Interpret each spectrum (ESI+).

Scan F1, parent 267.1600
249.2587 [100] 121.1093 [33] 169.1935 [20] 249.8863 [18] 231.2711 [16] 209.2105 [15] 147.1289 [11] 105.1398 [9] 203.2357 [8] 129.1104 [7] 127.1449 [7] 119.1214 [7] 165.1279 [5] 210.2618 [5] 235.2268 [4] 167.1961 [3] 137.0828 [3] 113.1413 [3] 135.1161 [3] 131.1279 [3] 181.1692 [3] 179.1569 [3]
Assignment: By mass alone: 169.1935 C12H25+, 165.1279 C11H17O+. Observed at 7.2 min.

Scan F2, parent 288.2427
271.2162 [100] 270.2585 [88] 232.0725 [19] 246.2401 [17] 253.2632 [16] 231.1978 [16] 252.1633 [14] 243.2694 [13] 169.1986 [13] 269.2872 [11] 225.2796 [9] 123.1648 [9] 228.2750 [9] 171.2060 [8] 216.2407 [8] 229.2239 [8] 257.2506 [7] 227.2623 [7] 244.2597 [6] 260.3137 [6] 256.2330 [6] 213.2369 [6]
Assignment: Ion formula probably C18H30N3+. Observed at 7.8 min.

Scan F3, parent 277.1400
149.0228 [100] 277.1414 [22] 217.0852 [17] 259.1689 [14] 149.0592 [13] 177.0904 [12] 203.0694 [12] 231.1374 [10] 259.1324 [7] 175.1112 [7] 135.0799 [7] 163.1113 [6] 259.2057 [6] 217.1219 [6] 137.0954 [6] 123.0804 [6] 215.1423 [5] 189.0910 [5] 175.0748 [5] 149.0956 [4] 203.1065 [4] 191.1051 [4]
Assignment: C16H21O4+; most likely C16H20O4 as [M+H]+. No structure assigned. Observed at 8.7 min.
Annotated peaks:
m/z 277.1414 precursor
m/z 259.1324 C16H19O3+ (loss of H2O)
m/z 231.1374 C15H19O2+ (loss of CH2O2)
m/z 217.1219 C14H17O2+ (loss of C2H4O2)
m/z 217.0852 C13H13O3+ (loss of C3H8O)
m/z 215.1423 C15H19O+ (loss of CH2O3)
m/z 203.1065 C13H15O2+ (loss of C3H6O2)
m/z 203.0694 C12H11O3+ (loss of C4H10O)
m/z 191.1051 C12H15O2+ (loss of C4H6O2)
m/z 189.0910 C12H13O2+ (loss of C4H8O2)
m/z 177.0904 C11H13O2+
m/z 175.1112 C12H15O+
m/z 175.0748 C11H11O2+
m/z 163.1113 C11H15O+
m/z 149.0956 C10H13O+
m/z 149.0592 C9H9O2+
m/z 149.0228 C8H5O3+
m/z 137.0954 C9H13O+
m/z 135.0799 C9H11O+
m/z 123.0804 C8H11O+

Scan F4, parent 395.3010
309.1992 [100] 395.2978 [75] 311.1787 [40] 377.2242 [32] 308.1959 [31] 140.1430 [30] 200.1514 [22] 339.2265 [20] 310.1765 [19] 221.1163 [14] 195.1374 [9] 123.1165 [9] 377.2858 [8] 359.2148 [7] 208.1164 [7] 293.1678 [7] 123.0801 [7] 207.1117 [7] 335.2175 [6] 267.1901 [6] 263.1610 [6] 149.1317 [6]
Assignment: By mass alone: 149.1317 C11H17+, 140.1430 C9H18N+, 123.1165 C9H15+. Observed at 7.4 min.

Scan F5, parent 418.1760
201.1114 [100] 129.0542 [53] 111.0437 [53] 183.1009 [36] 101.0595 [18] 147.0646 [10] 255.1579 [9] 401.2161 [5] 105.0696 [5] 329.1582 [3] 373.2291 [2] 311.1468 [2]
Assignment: Tentative formulas, best first: C22H29NO5P+ (score 0.49, explains 88%). Observed at 7.4 min.

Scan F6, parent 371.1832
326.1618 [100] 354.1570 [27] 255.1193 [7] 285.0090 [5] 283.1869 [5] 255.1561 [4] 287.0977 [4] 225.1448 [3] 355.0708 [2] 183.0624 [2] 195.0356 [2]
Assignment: Neutral losses: NH3 to 354.1570, CH3NO to 326.1618. Observed at 6.7 min.

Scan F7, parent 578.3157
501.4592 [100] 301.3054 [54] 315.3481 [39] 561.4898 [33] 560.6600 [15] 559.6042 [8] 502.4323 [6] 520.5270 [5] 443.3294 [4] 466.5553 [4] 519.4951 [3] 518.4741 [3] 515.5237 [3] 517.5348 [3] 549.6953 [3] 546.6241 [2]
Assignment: The ion is C27H48NO12+. This scan alone may not settle the call. Much of the strong signal is not assigned to this ion. Observed at 9.3 min.

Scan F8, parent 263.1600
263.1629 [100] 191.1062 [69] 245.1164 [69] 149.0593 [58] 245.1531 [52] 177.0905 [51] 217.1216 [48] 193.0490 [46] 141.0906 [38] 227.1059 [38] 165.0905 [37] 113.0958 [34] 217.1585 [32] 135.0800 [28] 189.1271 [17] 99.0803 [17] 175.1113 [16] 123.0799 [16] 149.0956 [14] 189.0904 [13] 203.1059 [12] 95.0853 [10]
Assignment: By mass alone: 95.0853 C7H11+. Observed at 8.8 min.

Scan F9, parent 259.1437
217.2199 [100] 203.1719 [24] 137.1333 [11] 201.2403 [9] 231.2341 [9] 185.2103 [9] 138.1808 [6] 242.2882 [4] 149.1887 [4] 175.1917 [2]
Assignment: Ion formula probably C15H19N2O2+. This scan alone may not settle the call. Much of the strong signal is not assigned to this ion. Observed at 8.3 min.

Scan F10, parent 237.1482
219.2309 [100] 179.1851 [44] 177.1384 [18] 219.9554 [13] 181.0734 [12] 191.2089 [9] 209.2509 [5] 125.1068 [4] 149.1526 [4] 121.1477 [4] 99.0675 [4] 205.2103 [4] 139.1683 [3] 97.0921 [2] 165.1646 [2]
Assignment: Ion formula probably C14H21O3+. This scan alone may not settle the call. Much of the strong signal is not assigned to this ion. Observed at 5.7 min.

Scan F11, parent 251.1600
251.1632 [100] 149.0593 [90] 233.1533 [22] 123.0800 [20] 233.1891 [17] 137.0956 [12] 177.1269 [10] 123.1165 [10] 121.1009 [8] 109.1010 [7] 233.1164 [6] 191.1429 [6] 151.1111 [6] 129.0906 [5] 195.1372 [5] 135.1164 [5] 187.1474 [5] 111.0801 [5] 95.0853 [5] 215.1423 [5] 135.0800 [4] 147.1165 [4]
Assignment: By mass alone: 123.1165 C9H15+, 109.1010 C8H13+, 95.0853 C7H11+. Observed at 9.1 min.

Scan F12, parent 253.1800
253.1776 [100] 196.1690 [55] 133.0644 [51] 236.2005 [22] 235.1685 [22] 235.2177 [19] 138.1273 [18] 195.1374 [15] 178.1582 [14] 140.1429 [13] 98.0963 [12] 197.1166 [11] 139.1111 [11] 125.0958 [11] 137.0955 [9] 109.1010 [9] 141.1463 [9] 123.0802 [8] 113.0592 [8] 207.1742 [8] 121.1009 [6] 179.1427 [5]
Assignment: Ion formula probably C15H25O3+. The call may need more than this one scan. Observed at 9.0 min.
Annotated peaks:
m/z 253.1776 precursor
m/z 235.1685 C15H23O2+ (loss of H2O)
m/z 207.1742 C14H23O+ (loss of CH2O2)
m/z 197.1166 C11H17O3+ (loss of C4H8)
m/z 195.1374 C12H19O2+ (loss of C3H6O)
m/z 179.1427 C12H19O+ (loss of C3H6O2)
m/z 139.1111 C9H15O+
m/z 137.0955 C9H13O+
m/z 133.0644 C9H9O+
m/z 125.0958 C8H13O+
m/z 123.0802 C8H11O+
m/z 121.1009 C9H13+
m/z 113.0592 C6H9O2+
m/z 109.1010 C8H13+

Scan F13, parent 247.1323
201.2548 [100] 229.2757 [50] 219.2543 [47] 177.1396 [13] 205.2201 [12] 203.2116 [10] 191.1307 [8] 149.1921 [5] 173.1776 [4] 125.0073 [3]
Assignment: The ion is C15H19O3+. This scan alone may not settle the call. Much of the strong signal is not assigned to this ion. Observed at 8.9 min.

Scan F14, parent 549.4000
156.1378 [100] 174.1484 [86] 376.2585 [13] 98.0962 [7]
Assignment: By mass alone: 98.0962 C6H12N+. Tentative formulas, best first: C28H58N2O6P+ (score 0.08, explains 100%). Observed at 8.2 min.

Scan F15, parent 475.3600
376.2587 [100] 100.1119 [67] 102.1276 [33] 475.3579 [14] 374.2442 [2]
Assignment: By mass alone: 102.1276 C6H16N+, 100.1119 C6H14N+. Observed at 8.8 min.

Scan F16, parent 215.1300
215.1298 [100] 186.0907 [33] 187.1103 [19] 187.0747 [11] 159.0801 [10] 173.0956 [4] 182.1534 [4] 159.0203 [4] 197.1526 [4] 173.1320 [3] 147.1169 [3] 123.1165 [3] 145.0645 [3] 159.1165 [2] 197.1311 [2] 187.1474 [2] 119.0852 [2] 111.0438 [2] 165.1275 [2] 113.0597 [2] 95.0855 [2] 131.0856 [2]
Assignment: By mass alone: 173.1320 C13H17+, 165.1275 C11H17O+, 159.1165 C12H15+, 147.1169 C11H15+, 123.1165 C9H15+, 95.0855 C7H11+. Observed at 6.8 min.

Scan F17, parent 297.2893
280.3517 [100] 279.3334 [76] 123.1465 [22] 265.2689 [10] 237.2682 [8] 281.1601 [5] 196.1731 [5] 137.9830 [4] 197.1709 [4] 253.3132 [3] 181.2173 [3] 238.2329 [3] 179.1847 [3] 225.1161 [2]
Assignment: The ion is C18H37N2O+. This scan alone may not settle the call. Much of the strong signal is not assigned to this ion. Observed at 7.2 min.

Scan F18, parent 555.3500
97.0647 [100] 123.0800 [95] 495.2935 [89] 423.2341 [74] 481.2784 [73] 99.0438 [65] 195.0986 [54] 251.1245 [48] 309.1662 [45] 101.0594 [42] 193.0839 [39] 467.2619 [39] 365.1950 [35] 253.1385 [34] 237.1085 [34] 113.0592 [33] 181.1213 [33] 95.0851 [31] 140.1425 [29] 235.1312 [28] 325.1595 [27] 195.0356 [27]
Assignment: By mass alone: 140.1425 C9H18N+, 95.0851 C7H11+. Observed at 5.5 min.

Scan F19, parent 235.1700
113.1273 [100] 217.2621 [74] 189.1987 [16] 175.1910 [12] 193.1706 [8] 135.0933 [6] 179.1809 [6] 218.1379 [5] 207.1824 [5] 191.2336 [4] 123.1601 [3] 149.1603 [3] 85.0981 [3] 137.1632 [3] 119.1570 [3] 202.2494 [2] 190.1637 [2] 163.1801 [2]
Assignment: The ion is C15H23O2+. This scan alone may not settle the call. Much of the strong signal is not assigned to this ion. Observed at 7.0 min.

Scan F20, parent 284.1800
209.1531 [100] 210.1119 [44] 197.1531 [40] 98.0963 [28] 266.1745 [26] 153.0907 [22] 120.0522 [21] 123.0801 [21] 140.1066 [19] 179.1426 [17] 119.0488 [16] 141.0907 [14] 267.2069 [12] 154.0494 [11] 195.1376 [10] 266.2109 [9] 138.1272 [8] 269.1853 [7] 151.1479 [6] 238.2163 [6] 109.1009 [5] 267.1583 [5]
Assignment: By mass alone: 151.1479 C11H19+, 138.1272 C9H16N+, 98.0963 C6H12N+. Observed at 7.4 min.

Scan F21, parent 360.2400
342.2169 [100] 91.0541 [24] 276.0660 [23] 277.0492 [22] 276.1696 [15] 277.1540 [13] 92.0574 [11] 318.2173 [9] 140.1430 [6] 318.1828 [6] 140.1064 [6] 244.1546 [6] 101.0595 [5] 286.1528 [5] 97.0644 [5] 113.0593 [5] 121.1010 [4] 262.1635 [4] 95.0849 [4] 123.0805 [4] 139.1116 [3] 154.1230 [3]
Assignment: By mass alone: 140.1430 C9H18N+, 91.0541 C7H7+. Commonly read as 91.0541 (benzyl or tropylium), though other structures fit. Observed at 6.7 min.

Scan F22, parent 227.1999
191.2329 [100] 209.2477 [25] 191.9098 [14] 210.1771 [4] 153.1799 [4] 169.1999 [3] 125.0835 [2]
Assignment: The ion is C14H27O2+. This scan alone may not settle the call. Much of the strong signal is not assigned to this ion. Observed at 9.0 min.

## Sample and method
Organism or sample type: Homo sapiens
Instrument: LTQ Orbitrap Velos
Study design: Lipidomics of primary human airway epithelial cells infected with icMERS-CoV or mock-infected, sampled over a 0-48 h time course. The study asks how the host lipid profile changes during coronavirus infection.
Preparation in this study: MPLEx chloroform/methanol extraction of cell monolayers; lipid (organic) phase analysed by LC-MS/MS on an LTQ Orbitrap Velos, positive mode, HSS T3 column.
Treatment: icMERS-CoV infection
Method: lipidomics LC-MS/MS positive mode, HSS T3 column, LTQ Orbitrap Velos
Time: 24 h
Material: primary human airway epithelial cells
Project: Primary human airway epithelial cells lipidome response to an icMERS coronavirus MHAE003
